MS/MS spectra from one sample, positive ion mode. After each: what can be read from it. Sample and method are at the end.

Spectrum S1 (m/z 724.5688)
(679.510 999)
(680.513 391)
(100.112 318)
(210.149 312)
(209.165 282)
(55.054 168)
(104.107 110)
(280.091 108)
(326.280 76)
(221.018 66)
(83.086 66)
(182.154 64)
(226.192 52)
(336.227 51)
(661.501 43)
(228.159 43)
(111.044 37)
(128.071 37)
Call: Neutral losses: C2H7N to 679.510. Fragments with one fitting formula: 104.107 C5H14NO+, 100.112 C6H14N+, 83.086 C6H11+, 55.054 C4H7+. RT 14.0 min. Energy setting: 53.

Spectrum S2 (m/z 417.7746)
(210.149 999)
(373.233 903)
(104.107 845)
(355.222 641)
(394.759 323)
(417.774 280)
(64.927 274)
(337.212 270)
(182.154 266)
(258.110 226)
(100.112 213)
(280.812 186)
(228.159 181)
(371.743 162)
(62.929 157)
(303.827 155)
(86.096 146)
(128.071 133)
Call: Fragments with one fitting formula: 128.071 C6H10NO2+, 104.107 C5H14NO+, 100.112 C6H14N+, 86.096 C5H12N+. The spectrum may be mixed. RT 13.9 min. Energy setting: 53.

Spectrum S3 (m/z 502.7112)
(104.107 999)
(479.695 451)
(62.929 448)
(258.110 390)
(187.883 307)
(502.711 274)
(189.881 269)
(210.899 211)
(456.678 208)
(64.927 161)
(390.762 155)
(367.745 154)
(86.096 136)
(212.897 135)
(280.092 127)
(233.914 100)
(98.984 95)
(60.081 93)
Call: Fragments with one fitting formula: 104.107 C5H14NO+, 86.096 C5H12N+, 60.081 C3H10N+. RT 13.9 min. Energy setting: 53.

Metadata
MS platform: Thermo Q Exactive Orbitrap
Method: MS/MS positive mode
Run type: pooled QC
This injection: material: Cultured cells; chromatography: HILIC; SeQuant ZIC-pHILIC (150 x 4.2 mm, 5 um)
Study: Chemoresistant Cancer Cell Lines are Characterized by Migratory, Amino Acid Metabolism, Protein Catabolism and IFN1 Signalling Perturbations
